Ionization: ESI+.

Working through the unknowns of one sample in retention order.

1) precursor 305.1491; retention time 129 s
70.066 30 C4H8N+
84.081 49 C5H10N+
86.097 52 C5H12N+
120.081 34 C8H10N+
122.060 48 C7H8NO+
136.076 100 C8H10NO+
138.091 34 C8H12NO+
150.055 47 C8H8NO2+
152.071 73 C8H10NO2+
164.071 29 C9H10NO2+
170.081 34 C8H12NO3+
180.102 54 C10H14NO2+
287.138 30 C16H19N2O3+
305.150 58 C16H21N2O4+ (precursor)
Assignment: Best ion formula, uncertain: C16H21N2O4+. This scan alone may not settle the call. Confidence 0.89.

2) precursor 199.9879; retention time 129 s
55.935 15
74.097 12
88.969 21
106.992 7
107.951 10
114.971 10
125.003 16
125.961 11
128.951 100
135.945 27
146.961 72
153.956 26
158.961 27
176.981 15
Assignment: Likely inorganic or metal-containing ion. Confidence 0.80.

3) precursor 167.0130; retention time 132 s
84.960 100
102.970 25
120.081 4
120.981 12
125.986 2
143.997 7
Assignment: Likely inorganic or metal-containing ion. Confidence 0.80.

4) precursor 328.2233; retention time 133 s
70.065 100 C4H8N+
72.081 18 C4H10N+
84.081 8 C5H10N+
86.097 26 C5H12N+
89.060 10
133.086 6
169.134 8 C9H17N2O+
183.150 22 C10H19N2O+
197.129 5 C10H17N2O2+
211.144 10 C11H19N2O2+
215.139 50 C10H19N2O3+
229.155 51 C11H21N2O3+
230.158 3
328.224 9 C16H30N3O4+ (precursor)
Assignment: Tentatively CCC(C)C(NC(=O)C1CCCN1C(=O)C(N)C(C)C)C(=O)O or a related isomer (C16H29N3O4, [M+H]+). Confidence 0.52.
Candidates for C16H29N3O4 [M+H]+, with the chance of each: Ile-Pro-Val, CCC(C)C(N)C(=O)N1CCCC1C(=O)NC(C(=O)O)C(C)C, p=0.28; Leu-Pro-Val, CC(C)CC(N)C(=O)N1CCCC1C(=O)NC(C(=O)O)C(C)C, p=0.10; CCC(C)C(NC(=O)C1CCCN1C(=O)C(N)C(C)C)C(=O)O, p=0.03; not listed, p=0.59

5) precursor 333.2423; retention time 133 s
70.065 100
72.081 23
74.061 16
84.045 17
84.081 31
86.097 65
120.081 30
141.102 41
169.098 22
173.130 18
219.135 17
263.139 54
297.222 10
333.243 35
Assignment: By mass alone: 141.102 C7H13N2O+, 120.081 C8H10N+, 86.097 C5H12N+, 84.081 C5H10N+, 84.045 C4H6NO+, 74.061 C3H8NO+, 72.081 C4H10N+, 70.065 C4H8N+. Commonly read as 120.081 (phenylalanine immonium), 86.097 (leucine or isoleucine immonium), 84.081 (lysine or pipecolate immonium), though other structures fit.

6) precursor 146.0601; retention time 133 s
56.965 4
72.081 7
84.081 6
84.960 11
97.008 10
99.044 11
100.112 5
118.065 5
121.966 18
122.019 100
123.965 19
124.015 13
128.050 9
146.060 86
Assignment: Best ion formula, uncertain: C9H8NO+. Some main peaks are unassigned, so the spectrum may be mixed.

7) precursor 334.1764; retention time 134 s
70.065 100 C4H8N+
72.081 11 C4H10N+
84.081 12 C5H10N+
86.097 30 C5H12N+
110.071 4 C5H8N3+
116.071 4 C5H10NO2+
120.081 14 C8H10N+
129.102 4
141.102 35 C7H13N2O+
157.135 5 C8H17N2O+
169.097 29 C8H13N2O2+
263.139 51 C14H19N2O3+
289.202 5
334.175 16 C17H24N3O4+ (precursor)
Assignment: Likely Ala-Pro-Phe, CC(N)C(=O)N1CCCC1C(=O)NC(Cc1ccccc1)C(=O)O or a close isomer (C17H23N3O4, [M+H]+). Likely class: Polypeptides. Confidence 0.74.
Candidates for C17H23N3O4 [M+H]+, with the chance of each: Ala-Pro-Phe, CC(N)C(=O)N1CCCC1C(=O)NC(Cc1ccccc1)C(=O)O, p=0.74; not listed, p=0.26

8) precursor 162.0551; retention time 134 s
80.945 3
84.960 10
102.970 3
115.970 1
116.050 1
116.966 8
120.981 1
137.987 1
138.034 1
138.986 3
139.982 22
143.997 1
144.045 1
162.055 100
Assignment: Reads as magnesium adduct ion (MgC3H12N3OS+). Confidence 0.56.

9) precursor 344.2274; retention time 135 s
70.065 25
72.081 57
84.045 14
84.081 30
86.097 73
89.060 100 C4H9O2+
101.071 16
116.071 7
129.103 23
130.087 15
133.086 72 C6H13O3+
147.113 15
177.112 15 C8H17O4+
327.202 27 C14H31O8+
Assignment: Best ion formula, uncertain: C14H34NO8+. Confidence 0.57.

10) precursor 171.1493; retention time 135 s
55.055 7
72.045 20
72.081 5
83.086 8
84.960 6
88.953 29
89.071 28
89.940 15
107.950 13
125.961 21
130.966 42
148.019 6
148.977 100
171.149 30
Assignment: Best ion formula, uncertain: C9H19N2O+. Some main peaks are unassigned, so the spectrum may be mixed.

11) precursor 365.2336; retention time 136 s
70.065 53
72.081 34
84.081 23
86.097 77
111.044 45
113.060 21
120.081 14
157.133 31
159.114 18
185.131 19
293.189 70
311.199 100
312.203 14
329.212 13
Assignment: Candidate ion formulas, none certain: C22H29N4O+ (score 0.18, explains 72%). Losses from the precursor: 2 H2O to 329.212. By mass alone: 120.081 C8H10N+, 113.060 C6H9O2+, 111.044 C6H7O2+, 86.097 C5H12N+, 84.081 C5H10N+, 72.081 C4H10N+, 70.065 C4H8N+. Commonly read as 86.097 (leucine or isoleucine immonium), 84.081 (lysine or pipecolate immonium), 70.065 (proline immonium), though other structures fit.

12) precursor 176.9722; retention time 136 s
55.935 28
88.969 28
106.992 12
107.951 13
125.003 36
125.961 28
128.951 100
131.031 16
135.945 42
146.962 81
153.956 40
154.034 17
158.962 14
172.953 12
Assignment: Likely inorganic or metal-containing ion. Confidence 0.80.

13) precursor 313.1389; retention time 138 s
70.065 33 C4H8N+
72.081 18 C4H10N+
84.081 31 C5H10N+
86.097 47 C5H12N+
110.071 8
164.107 25 C10H14NO+
208.097 51 C11H14NO3+
210.113 30 C11H16NO3+
235.109 22 C12H15N2O3+
236.092 100 C12H14NO4+
250.107 25 C13H16NO4+
253.118 44 C12H17N2O4+
260.091 41 C14H14NO4+
278.103 85 C14H16NO5+
Assignment: Best ion formula, uncertain: C14H21N2O6+. Confidence 0.76.

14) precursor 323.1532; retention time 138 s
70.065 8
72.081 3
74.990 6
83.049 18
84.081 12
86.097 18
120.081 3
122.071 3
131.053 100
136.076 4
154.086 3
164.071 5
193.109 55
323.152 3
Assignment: Candidate ion formulas, none certain: C15H23N4O2S+ (score 0.26, explains 100%). By mass alone: 86.097 C5H12N+, 84.081 C5H10N+, 83.049 C5H7O+, 70.065 C4H8N+. Commonly read as 86.097 (leucine or isoleucine immonium), though other structures fit.

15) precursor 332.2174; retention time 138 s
70.066 21 C4H8N+
72.081 100 C4H10N+
74.060 48 C3H8NO+
84.081 23 C5H10N+
86.097 100 C5H12N+
123.044 81 C7H7O2+
128.107 40 C7H14NO+
149.060 26 C9H9O2+
173.129 73 C8H17N2O2+
187.144 32 C9H19N2O2+
201.124 59 C9H17N2O3+
215.140 28 C10H19N2O3+
233.149 31 C10H21N2O4+
297.112 29
Assignment: Ion C15H30N3O5+, likely [M+H]+ of C15H29N3O5; structure open. Confidence 0.96.
Candidates for C15H29N3O5 [M+H]+, with the chance of each: Leu-Thr-Val, CC(C)CC(N)C(=O)NC(C(=O)NC(C(=O)O)C(C)C)C(C)O, p=0.07; Val-Thr-Leu, CC(C)CC(NC(=O)C(NC(=O)C(N)C(C)C)C(C)O)C(=O)O, p=0.07; not listed, p=0.86

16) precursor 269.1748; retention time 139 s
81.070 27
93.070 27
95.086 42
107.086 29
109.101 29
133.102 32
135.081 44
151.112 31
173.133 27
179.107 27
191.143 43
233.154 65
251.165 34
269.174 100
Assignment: Losses from the precursor: H2O to 251.165, 2 H2O to 233.154. By mass alone: 151.112 C10H15O+, 135.081 C9H11O+, 133.102 C10H13+, 109.101 C8H13+, 107.086 C8H11+, 95.086 C7H11+, 93.070 C7H9+, 81.070 C6H9+.

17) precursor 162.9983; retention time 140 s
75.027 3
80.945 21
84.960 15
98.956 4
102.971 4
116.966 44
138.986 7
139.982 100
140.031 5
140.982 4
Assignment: Likely inorganic or metal-containing ion. Confidence 0.80.

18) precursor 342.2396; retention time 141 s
69.070 2
70.065 19 C4H8N+
72.081 5 C4H10N+
84.045 3
84.081 8 C5H10N+
86.097 100 C5H12N+
110.072 3
116.071 67 C5H10NO2+
129.102 2
199.181 47 C11H23N2O+
200.185 3
227.176 16 C12H23N2O2+
301.073 18
Assignment: Tentatively Ile-Ile-Pro, CCC(C)C(N)C(=O)NC(C(=O)N1CCCC1C(=O)O)C(C)CC or a related isomer (C17H31N3O4, [M+H]+). Likely class: Carboxylic acids and derivatives. Confidence 0.52.
Candidates for C17H31N3O4 [M+H]+, with the chance of each: Ile-Ile-Pro, CCC(C)C(N)C(=O)NC(C(=O)N1CCCC1C(=O)O)C(C)CC, p=0.25; Ile-Leu-Pro, CCC(C)C(N)C(=O)NC(CC(C)C)C(=O)N1CCCC1C(=O)O, p=0.08; Leu-Ile-Pro, CCC(C)C(NC(=O)C(N)CC(C)C)C(=O)N1CCCC1C(=O)O, p=0.05; Leu-Leu-Pro, CC(C)CC(N)C(=O)NC(CC(C)C)C(=O)N1CCCC1C(=O)O, p=0.05; not listed, p=0.57

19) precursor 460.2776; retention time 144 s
70.066 10 C4H8N+
72.081 10 C4H10N+
84.045 9 C4H6NO+
84.081 8 C5H10N+
86.097 100 C5H12N+
101.071 6 C4H9N2O+
130.050 28 C5H8NO3+
140.068 9
147.077 75 C5H11N2O3+
173.129 68 C8H17N2O2+
201.123 47 C9H17N2O3+
243.133 6 C11H19N2O4+
260.161 40 C11H22N3O4+
314.208 8 C15H28N3O4+
Assignment: Ion C20H38N5O7+, likely [M+H]+ of C20H37N5O7; structure open. Confidence 0.83.

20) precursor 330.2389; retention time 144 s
70.066 10 C4H8N+
72.081 75 C4H10N+
84.045 4 C4H6NO+
84.081 8 C5H10N+
86.097 100 C5H12N+
87.100 2
118.086 4
185.165 72 C10H21N2O+
213.160 27 C11H21N2O2+
217.155 2
231.172 8 C11H23N2O3+
254.118 10
Assignment: Ion C16H32N3O4+, likely [M+H]+ of C16H31N3O4; structure open. Likely class: Polypeptides. Confidence 1.00.
Candidates for C16H31N3O4 [M+H]+, with the chance of each: Leu-Val-Val, CC(C)CC(N)C(=O)NC(C(=O)NC(C(=O)O)C(C)C)C(C)C, p=0.11; Ile-Val-Val, CCC(C)C(N)C(=O)NC(C(=O)NC(C(=O)O)C(C)C)C(C)C, p=0.05; Val-Ile-Val, CCC(C)C(NC(=O)C(N)C(C)C)C(=O)NC(C(=O)O)C(C)C, p=0.05; Val-Leu-Val, CC(C)CC(NC(=O)C(N)C(C)C)C(=O)NC(C(=O)O)C(C)C, p=0.03; not listed, p=0.76

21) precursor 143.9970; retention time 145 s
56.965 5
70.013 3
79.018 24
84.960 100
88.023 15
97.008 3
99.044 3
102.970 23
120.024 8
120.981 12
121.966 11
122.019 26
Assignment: Likely inorganic or metal-containing ion. This scan alone may not settle the call. Confidence 0.78.

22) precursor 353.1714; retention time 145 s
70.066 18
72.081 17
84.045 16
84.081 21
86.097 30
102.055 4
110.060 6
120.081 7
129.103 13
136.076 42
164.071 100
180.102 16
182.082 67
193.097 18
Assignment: Candidate ion formulas, none certain: C17H25N2O6+ (score 0.35, explains 93%). By mass alone: 136.076 C8H10NO+, 129.103 C6H13N2O+, 120.081 C8H10N+, 86.097 C5H12N+, 84.081 C5H10N+, 84.045 C4H6NO+, 72.081 C4H10N+, 70.066 C4H8N+. Commonly read as 136.076 (tyrosine immonium), 86.097 (leucine or isoleucine immonium), 84.081 (lysine or pipecolate immonium), though other structures fit.

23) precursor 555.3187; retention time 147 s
70.065 23 C4H8N+
72.045 3
72.081 4 C4H10N+
84.044 5 C4H6NO+
84.081 5 C5H10N+
86.096 6 C5H12N+
100.076 100 C5H10NO+
120.081 3
130.087 3
155.118 14 C8H15N2O+
171.150 6 C9H19N2O+
225.091 5 C15H13O2+
537.310 19 C30H41N4O5+
555.318 36 C30H43N4O6+ (precursor)
Assignment: Ion C30H43N4O6+, likely [M+H]+ of C30H42N4O6; structure open. This scan alone may not settle the call. Confidence 0.83.

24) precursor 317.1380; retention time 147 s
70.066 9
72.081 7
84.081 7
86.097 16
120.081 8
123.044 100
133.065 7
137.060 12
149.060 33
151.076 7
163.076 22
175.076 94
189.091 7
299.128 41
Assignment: Candidate ion formulas, none certain: C12H22N4O4P+ (score 0.64, explains 97%). Top candidate: [M+H]+ of C12H21N4O4P. If C12H22N4O4P+: fragment formulas: 299.128 C12H20N4O3P+, 120.081 C8H10N+, 86.097 C5H12N+, 84.081 C5H10N+, 72.081 C4H10N+, 70.066 C4H8N+. Losses from the precursor: H2O to 299.128.

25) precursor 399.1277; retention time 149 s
70.066 23 C4H8N+
72.081 20 C4H10N+
84.044 4 C4H6NO+
84.081 17 C5H10N+
86.097 23 C5H12N+
114.066 8 C4H8N3O+
129.102 11 C6H13N2O+
141.103 4 C7H13N2O+
148.076 9 C9H10NO+
166.087 16 C9H12NO2+
170.060 4 C11H8NO+
194.081 8 C10H12NO3+
201.123 10 C9H17N2O3+
399.127 100 C17H20N4NaO6+ (precursor)
Assignment: Likely Riboflavin, Cc1cc2nc3c(=O)[nH]c(=O)nc-3n(CC(O)C(O)C(O)CO)c2cc1C (C17H20N4O6, [M+Na]+). This scan alone may not settle the call. Confidence 0.77.
Candidates for C17H20N4O6 [M+Na]+, with the chance of each: Riboflavin, Cc1cc2nc3c(=O)[nH]c(=O)nc-3n(CC(O)C(O)C(O)CO)c2cc1C, p=0.77; not listed, p=0.23

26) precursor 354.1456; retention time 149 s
72.081 37 C4H10N+
84.081 35 C5H10N+
86.097 49 C5H12N+
130.066 78 C9H8N+
136.076 36 C8H10NO+
150.055 100 C8H8NO2+
152.071 80 C8H10NO2+
163.087 45 C9H11N2O+
164.071 60 C9H10NO2+
225.087 63 C10H13N2O4+
275.118 40 C18H15N2O+
281.129 66 C17H17N2O2+
310.155 40 C18H20N3O2+
354.148 45 C19H20N3O4+ (precursor)
Assignment: Tentatively Cc1ncc(CO)c(C2NC(C(=O)O)Cc3c2[nH]c2ccccc32)c1O (C19H19N3O4, [M+H]+). Confidence 0.51.
Candidates for C19H19N3O4 [M+H]+, with the chance of each: Cc1ncc(CO)c(C2NC(C(=O)O)Cc3c2[nH]c2ccccc32)c1O, p=0.51; not listed, p=0.49

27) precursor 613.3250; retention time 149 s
70.065 45 C4H8N+
72.081 54 C4H10N+
84.081 15 C5H10N+
129.103 13 C6H13N2O+
136.075 8 C8H10NO+
140.070 12 C7H10NO2+
155.118 10 C8H15N2O+
158.081 100 C7H12NO3+
175.120 10
232.829 7
421.207 7
522.999 9
595.311 12
613.322 36 C30H50N2O9P+ (precursor)
Assignment: Best ion formula, uncertain: C30H50N2O9P+. Another ion of the same compound would help confirm this. Confidence 0.82.

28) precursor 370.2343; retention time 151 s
70.066 18 C4H8N+
72.081 13 C4H10N+
84.081 14 C5H10N+
86.097 26 C5H12N+
95.060 4 C5H7N2+
110.071 47 C5H8N3+
112.087 9 C5H10N3+
120.081 11 C8H10N+
124.076 8 C7H10NO+
129.103 7 C6H13N2O+
156.077 20 C6H10N3O2+
164.071 10 C9H10NO2+
324.228 21 C17H30N3O3+
370.235 100 C18H32N3O5+ (precursor)
Assignment: Best ion formula, uncertain: C18H32N3O5+. This scan alone may not settle the call. Confidence 0.81.

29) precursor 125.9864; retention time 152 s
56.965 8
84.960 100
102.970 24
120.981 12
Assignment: Reads as calcium adduct ion (CaC3H4NO2+). Confidence 0.65.
